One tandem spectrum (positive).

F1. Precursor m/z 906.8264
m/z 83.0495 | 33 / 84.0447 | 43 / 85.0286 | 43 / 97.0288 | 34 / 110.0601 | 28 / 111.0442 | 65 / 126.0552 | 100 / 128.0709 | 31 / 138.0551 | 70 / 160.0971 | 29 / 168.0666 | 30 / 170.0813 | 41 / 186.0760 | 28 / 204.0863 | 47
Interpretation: Low-mass fragments fit 170.0813 C8H12NO3+, 160.0971 C7H14NO3+, 138.0551 C7H8NO2+, 128.0709 C6H10NO2+, 126.0552 C6H8NO2+, 111.0442 C6H7O2+, 110.0601 C6H8NO+, 97.0288 C5H5O2+, 85.0286 C4H5O2+, 84.0447 C4H6NO+, 83.0495 C5H7O+. Often a marker: 84.0447 (glutamate or glutamine fragment); isomers are possible. Retention 39 s.

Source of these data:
Source given for the study: environmental samples
Acquired on: Q Exactive
Study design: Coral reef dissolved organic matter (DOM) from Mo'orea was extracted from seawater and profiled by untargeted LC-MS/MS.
Setting: coral reef, Mo'orea
Material: seawater DOM (PPL extract)
Method: Q Exactive LC-MS/MS, PPL extract
Project: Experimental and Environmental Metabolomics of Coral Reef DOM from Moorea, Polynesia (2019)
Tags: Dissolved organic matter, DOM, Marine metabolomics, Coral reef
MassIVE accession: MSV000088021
